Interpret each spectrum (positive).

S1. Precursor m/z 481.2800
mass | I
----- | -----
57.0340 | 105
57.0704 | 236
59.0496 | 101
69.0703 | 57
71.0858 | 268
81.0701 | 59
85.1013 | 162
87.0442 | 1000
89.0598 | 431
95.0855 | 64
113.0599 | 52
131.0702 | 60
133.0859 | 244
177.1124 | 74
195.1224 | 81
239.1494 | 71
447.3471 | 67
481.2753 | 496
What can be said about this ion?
Tentative composition C24H42NaO8+. Another ion of the same compound would help confirm this. Confidence 0.71. RT = 308 s.
Annotated peaks: 57.0340 C3H5O+ | 57.0704 C4H9+ | 59.0496 C3H7O+ | 69.0703 C5H9+ | 71.0858 C5H11+ | 81.0701 C6H9+ | 85.1013 C6H13+ | 87.0442 C4H7O2+ | 89.0598 C4H9O2+ | 95.0855 C7H11+ | 113.0599 C6H9O2+ | 131.0702 C6H11O3+ | 133.0859 C6H13O3+ | 177.1124 C8H17O4+ | 195.1224 C8H19O5+ | 239.1494 C10H23O6+ | 481.2753 C24H42NaO8+ (precursor)

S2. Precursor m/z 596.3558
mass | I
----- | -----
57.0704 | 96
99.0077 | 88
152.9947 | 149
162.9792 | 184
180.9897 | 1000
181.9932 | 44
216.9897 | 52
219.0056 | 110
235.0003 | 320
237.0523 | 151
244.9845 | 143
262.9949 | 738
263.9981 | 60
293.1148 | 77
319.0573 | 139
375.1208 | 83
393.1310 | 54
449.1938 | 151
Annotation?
Likely formula C28H51O10P ([M+NH4]+, ion C28H55NO10P+). Confidence 0.79. RT = 308 s.
Annotated peaks: 57.0704 C4H9+ | 99.0077 C4H3O3+ | 152.9947 C3H6O5P+ | 162.9792 C4H4O5P+ | 180.9897 C4H6O6P+ | 216.9897 C7H6O6P+ | 219.0056 C7H8O6P+ | 235.0003 C7H8O7P+ | 237.0523 C8H14O6P+ | 244.9845 C8H6O7P+ | 262.9949 C8H8O8P+ | 293.1148 C12H22O6P+ | 319.0573 C12H16O8P+
Chance of each structure for C28H51O10P [M+NH4]+: CCCCOC(=O)CC(C(=O)OCCCC)P(=O)(OCCCC)C(CC(=O)OCCCC)C(=O)OCCCC (in silico): 0.16 | not listed: 0.84

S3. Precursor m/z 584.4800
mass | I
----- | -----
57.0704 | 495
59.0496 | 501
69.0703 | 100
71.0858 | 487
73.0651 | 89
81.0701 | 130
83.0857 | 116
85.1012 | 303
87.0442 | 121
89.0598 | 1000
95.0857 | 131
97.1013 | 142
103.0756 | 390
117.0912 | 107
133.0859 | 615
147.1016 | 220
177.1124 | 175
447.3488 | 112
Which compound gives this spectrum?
By mass alone: 147.1016 C7H15O3+, 133.0859 C6H13O3+, 117.0912 C6H13O2+, 103.0756 C5H11O2+, 97.1013 C7H13+, 95.0857 C7H11+, 89.0598 C4H9O2+, 87.0442 C4H7O2+, 85.1012 C6H13+, 83.0857 C6H11+, 81.0701 C6H9+, 73.0651 C4H9O+, 71.0858 C5H11+, 69.0703 C5H9+, 59.0496 C3H7O+, 57.0704 C4H9+. Commonly read as 133.0859 (polyethylene glycol unit), 89.0598 (polyethylene glycol unit), though other structures fit. RT = 307 s

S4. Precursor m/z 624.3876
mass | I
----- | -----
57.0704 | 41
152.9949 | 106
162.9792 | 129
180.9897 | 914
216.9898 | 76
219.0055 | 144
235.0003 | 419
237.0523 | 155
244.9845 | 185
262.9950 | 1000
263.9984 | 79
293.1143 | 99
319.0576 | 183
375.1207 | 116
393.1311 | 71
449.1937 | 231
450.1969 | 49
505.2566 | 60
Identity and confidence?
Tentative composition C30H59NO10P+. Confidence 0.67. RT = 308 s.
Annotated peaks: 57.0704 C4H9+ | 152.9949 C3H6O5P+ | 162.9792 C4H4O5P+ | 180.9897 C4H6O6P+ | 216.9898 C7H6O6P+ | 219.0055 C7H8O6P+ | 235.0003 C7H8O7P+ | 237.0523 C8H14O6P+ | 244.9845 C8H6O7P+ | 262.9950 C8H8O8P+ | 293.1143 C12H22O6P+ | 319.0576 C12H16O8P+

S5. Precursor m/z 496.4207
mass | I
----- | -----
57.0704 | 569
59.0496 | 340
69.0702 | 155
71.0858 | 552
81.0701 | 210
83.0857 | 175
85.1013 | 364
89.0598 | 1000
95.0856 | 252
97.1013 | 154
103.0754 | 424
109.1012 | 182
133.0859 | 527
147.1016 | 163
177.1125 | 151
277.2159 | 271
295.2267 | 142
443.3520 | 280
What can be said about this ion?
[M+NH4]+ of C26H54O7; a weak lead is 3,6,9,12,15,18-Hexaoxadotriacontan-1-ol, CCCCCCCCCCCCCCOCCOCCOCCOCCOCCOCCO or something close to it. Class: Organooxygen compounds. Confidence 0.62. RT = 309 s.
Annotated peaks: 57.0704 C4H9+ | 59.0496 C3H7O+ | 69.0702 C5H9+ | 71.0858 C5H11+ | 81.0701 C6H9+ | 83.0857 C6H11+ | 85.1013 C6H13+ | 95.0856 C7H11+ | 97.1013 C7H13+ | 103.0754 C5H11O2+ | 109.1012 C8H13+ | 147.1016 C7H15O3+
Chance of each structure for C26H54O7 [M+NH4]+: 3,6,9,12,15,18-Hexaoxadotriacontan-1-ol, CCCCCCCCCCCCCCOCCOCCOCCOCCOCCOCCO: 0.62 | not listed: 0.38

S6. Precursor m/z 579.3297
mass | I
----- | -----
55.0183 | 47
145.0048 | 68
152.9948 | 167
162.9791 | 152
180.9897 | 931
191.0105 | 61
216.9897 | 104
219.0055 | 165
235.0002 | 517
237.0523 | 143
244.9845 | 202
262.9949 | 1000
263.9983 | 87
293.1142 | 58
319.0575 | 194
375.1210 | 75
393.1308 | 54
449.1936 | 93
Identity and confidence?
Likely formula C28H51O10P ([M+H]+, ion C28H52O10P+). Confidence 0.86. RT = 307 s.
Annotated peaks: 55.0183 C3H3O+ | 145.0048 C5H6O3P+ | 152.9948 C3H6O5P+ | 162.9791 C4H4O5P+ | 180.9897 C4H6O6P+ | 191.0105 C6H8O5P+ | 216.9897 C7H6O6P+ | 219.0055 C7H8O6P+ | 235.0002 C7H8O7P+ | 237.0523 C8H14O6P+ | 244.9845 C8H6O7P+ | 262.9949 C8H8O8P+ | 293.1142 C12H22O6P+ | 393.1308 C16H26O9P+ | 449.1936 C20H34O9P+
Chance of each structure for C28H51O10P [M+H]+: CCCCOC(=O)CC(C(=O)OCCCC)P(=O)(OCCCC)C(CC(=O)OCCCC)C(=O)OCCCC (in silico): 0.18 | not listed: 0.82

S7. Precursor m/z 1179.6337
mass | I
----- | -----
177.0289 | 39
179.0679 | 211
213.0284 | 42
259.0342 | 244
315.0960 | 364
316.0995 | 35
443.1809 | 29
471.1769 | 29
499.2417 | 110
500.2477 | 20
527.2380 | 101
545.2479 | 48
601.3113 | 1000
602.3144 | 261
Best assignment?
Tentative composition C56H102NaO20P2+. Another ion of the same compound would help confirm this. Much of the strong signal is not assigned to this ion. RT = 308 s

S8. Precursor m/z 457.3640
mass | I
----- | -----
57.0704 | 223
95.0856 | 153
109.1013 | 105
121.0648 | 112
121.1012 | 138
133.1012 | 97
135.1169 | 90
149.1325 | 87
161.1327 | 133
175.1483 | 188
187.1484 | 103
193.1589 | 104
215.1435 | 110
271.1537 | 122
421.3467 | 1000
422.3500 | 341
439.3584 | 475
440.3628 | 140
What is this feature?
Tentative composition C25H49N2O5+. Another ion of the same compound would help confirm this. Confidence 0.65. RT = 308 s.
Annotated peaks: 57.0704 C4H9+ | 95.0856 C7H11+ | 109.1013 C8H13+ | 121.0648 C8H9O+ | 121.1012 C9H13+ | 133.1012 C10H13+ | 135.1169 C10H15+ | 149.1325 C11H17+ | 161.1327 C12H17+ | 175.1483 C13H19+ | 187.1484 C14H19+ | 193.1589 C13H21O+ | 215.1435 C15H19O+ | 271.1537 C14H23O5+

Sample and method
Source: Homo sapiens
Mass spectrometer: Q Exactive
This injection: material: oral cavity swab; method: C18 reverse phase, positive ESI, Q Exactive; time: day 3; extract: ethanol-water (9:1)
Keywords: SEED, untargeted metabolomics, fecal
MassIVE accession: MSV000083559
